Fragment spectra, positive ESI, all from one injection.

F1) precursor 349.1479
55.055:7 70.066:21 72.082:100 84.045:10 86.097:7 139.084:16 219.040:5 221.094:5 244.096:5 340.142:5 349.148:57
Low-mass fragments fit 86.097 C5H12N+, 84.045 C4H6NO+. No confident formula. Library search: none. It comes off at 8.6 min.

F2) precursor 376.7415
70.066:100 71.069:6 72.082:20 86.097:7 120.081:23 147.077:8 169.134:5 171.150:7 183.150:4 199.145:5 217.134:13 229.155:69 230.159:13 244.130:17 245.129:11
Low-mass fragments fit 171.150 C9H19N2O+, 169.134 C9H17N2O+, 147.077 C5H11N2O3+, 120.081 C8H10N+, 86.097 C5H12N+. Commonly read as 120.081 (phenylalanine immonium), though other structures fit. No confident formula. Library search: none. It comes off at 8.8 min.

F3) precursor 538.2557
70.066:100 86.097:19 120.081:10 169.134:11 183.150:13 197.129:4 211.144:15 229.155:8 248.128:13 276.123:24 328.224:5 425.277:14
Low-mass fragments fit 169.134 C9H17N2O+, 120.081 C8H10N+, 86.097 C5H12N+. Commonly read as 86.097 (leucine or isoleucine immonium), though other structures fit. No confident formula. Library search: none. It comes off at 8.7 min.

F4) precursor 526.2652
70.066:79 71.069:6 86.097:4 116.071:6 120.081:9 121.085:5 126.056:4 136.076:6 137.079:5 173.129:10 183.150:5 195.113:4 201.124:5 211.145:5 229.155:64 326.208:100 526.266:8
Low-mass fragments fit 173.129 C8H17N2O2+, 136.076 C8H10NO+, 120.081 C8H10N+, 116.071 C5H10NO2+. No confident formula. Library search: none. It comes off at 8.6 min.

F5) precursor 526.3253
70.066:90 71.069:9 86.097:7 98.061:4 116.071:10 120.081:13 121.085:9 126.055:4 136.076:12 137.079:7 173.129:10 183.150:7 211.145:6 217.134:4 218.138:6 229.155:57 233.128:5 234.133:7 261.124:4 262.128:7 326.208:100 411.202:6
Ion C25H44N5O7+, likely [M+H]+ of C25H43N5O7; structure open. It comes off at 8.5 min.
Structure candidates for C25H43N5O7 [M+H]+, most likely first: CC(C)CC(NC(=O)C1CCCN1C(=O)C(NC(=O)C(N)C(C)O)C(C)C)C(=O)N1CCCC1C(=O)O (in silico) 8%; CCC(C)C(NC(=O)C1CCCN1)C(=O)NC(CO)C(=O)NC(C(=O)N1CCCC1C(=O)O)C(C)CC (in silico) 3%; not listed 89%
Peaks: 70.066 C4H8N+; 86.097 C5H12N+; 98.061 C5H8NO+; 116.071 C5H10NO2+; 120.081 C8H10N+; 126.055 C6H8NO2+; 136.076 C8H10NO+; 173.129 C8H17N2O2+; 183.150 C10H19N2O+; 211.145 C11H19N2O2+; 217.134 C13H17N2O+; 229.155 C11H21N2O3+; 233.128 C13H17N2O2+; 261.124 C14H17N2O3+; 326.208 C16H28N3O4+

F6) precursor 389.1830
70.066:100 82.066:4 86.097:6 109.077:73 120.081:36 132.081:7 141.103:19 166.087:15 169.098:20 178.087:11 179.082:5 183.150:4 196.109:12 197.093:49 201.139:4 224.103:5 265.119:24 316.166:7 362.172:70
Ion formula probably C19H25N4O5+. It comes off at 8.9 min.
Peaks: 70.066 C4H8N+; 82.066 C5H8N+; 86.097 C5H12N+; 109.077 C6H9N2+; 120.081 C8H10N+; 132.081 C9H10N+; 141.103 C7H13N2O+; 166.087 C9H12NO2+; 169.098 C8H13N2O2+; 178.087 C10H12NO2+; 179.082 C9H11N2O2+; 183.150 C10H19N2O+; 196.109 C9H14N3O2+ loss of C10H11NO3; 197.093 C9H13N2O3+ loss of C10H12N2O2; 201.139 C13H17N2+ loss of C6H8N2O5; 224.103 C10H14N3O3+ loss of C9H11NO2; 265.119 C13H17N2O4+ loss of C6H8N2O; 316.166 C17H22N3O3+ loss of C2H3NO2; 362.172 C18H24N3O5+ loss of HCN

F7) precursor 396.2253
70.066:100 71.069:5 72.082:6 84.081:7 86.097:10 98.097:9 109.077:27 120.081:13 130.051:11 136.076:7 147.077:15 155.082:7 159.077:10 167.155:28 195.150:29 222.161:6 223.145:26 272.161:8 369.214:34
Ion formula probably C18H30N5O5+. It comes off at 8.8 min.
Peaks: 70.066 C4H8N+; 72.082 C4H10N+; 84.081 C5H10N+; 86.097 C5H12N+; 98.097 C6H12N+; 109.077 C6H9N2+; 120.081 C8H10N+; 130.051 C5H8NO3+; 136.076 C8H10NO+; 147.077 C5H11N2O3+; 155.082 C7H11N2O2+; 159.077 C6H11N2O3+; 167.155 C10H19N2+; 195.150 C11H19N2O+; 222.161 C12H20N3O+ loss of C6H10N2O4; 223.145 C12H19N2O2+ loss of C6H11N3O3; 272.161 C12H22N3O4+ loss of C6H8N2O; 369.214 C17H29N4O5+ loss of HCN

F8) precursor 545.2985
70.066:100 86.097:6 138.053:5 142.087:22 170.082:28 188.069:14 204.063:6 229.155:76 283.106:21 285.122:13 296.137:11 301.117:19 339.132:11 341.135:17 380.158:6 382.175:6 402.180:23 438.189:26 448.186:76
Ion formula probably C28H41N4O7+. It comes off at 8.5 min.
Peaks: 70.066 C4H8N+; 86.097 C5H12N+; 142.087 C7H12NO2+; 170.082 C8H12NO3+; 229.155 C11H21N2O3+; 283.106 C13H17NO6+•; 285.122 C13H19NO6+•; 296.137 C14H20N2O5+•; 301.117 C13H19NO7+•; 339.132 C14H19N4O6+; 341.135 C15H21N2O7+; 402.180 C21H26N2O6+•

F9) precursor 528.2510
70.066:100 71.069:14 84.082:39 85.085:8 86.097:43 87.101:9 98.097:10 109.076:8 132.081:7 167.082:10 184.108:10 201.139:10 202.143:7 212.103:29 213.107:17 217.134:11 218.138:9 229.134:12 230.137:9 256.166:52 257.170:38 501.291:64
Ion formula probably C22H35N6O9+. What was isolated is the M+1 isotope of that ion. It comes off at 8.5 min.

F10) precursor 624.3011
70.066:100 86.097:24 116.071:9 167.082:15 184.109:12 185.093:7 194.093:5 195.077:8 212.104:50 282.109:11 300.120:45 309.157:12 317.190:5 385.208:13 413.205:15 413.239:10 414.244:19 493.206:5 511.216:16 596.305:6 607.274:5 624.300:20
Low-mass fragments fit 167.082 C8H11N2O2+, 116.071 C5H10NO2+, 86.097 C5H12N+. Commonly read as 86.097 (leucine or isoleucine immonium), though other structures fit. No confident formula. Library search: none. It comes off at 8.5 min.

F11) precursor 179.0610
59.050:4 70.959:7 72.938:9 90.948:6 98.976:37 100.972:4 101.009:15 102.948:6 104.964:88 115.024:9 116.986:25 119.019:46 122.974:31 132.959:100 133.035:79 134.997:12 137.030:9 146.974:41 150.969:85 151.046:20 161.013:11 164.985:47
Composition C12H7N2+; not identified further. Possibly formed in the source. Much of the strong signal is not assigned to this ion. It comes off at 8.5 min.

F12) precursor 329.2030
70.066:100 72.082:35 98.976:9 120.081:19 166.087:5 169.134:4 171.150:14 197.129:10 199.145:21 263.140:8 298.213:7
Low-mass fragments fit 120.081 C8H10N+. Commonly read as 120.081 (phenylalanine immonium), though other structures fit. No confident formula. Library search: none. It comes off at 8.8 min.

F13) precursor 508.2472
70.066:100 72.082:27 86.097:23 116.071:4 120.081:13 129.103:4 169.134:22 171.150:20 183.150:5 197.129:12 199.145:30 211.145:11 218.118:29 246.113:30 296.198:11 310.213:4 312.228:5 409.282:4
Low-mass fragments fit 171.150 C9H19N2O+, 169.134 C9H17N2O+, 120.081 C8H10N+, 86.097 C5H12N+. Commonly read as 86.097 (leucine or isoleucine immonium), though other structures fit. No confident formula. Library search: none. It comes off at 8.7 min.

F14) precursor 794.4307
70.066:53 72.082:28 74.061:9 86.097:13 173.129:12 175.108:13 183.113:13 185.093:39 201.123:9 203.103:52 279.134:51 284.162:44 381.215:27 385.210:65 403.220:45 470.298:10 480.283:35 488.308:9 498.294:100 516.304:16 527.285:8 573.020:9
Low-mass fragments fit 173.129 C8H17N2O2+, 86.097 C5H12N+. No confident formula. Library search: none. It comes off at 8.8 min.

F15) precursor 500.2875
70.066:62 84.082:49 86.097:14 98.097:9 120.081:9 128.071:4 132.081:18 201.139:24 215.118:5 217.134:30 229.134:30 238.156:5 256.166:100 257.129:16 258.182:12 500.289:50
Ion formula probably C26H38N5O5+. It comes off at 8.6 min.
Peaks: 70.066 C4H8N+; 84.082 C5H10N+; 86.097 C5H12N+; 98.097 C6H12N+; 120.081 C8H10N+; 128.071 C6H10NO2+; 132.081 C9H10N+; 201.139 C13H17N2+; 215.118 C13H15N2O+; 217.134 C13H17N2O+; 229.134 C14H17N2O+; 238.156 C12H20N3O2+; 256.166 C12H22N3O3+; 257.129 C15H17N2O2+; 258.182 C12H24N3O3+; 500.289 C26H38N5O5+ precursor

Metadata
Species: Pseudomonas plecoglossicida
MS platform: Q Exactive
Preparation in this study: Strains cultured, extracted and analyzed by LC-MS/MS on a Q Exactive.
Run details: strain: YNA158
Title: Tiny Earth JGI strains Batch 1
Accession: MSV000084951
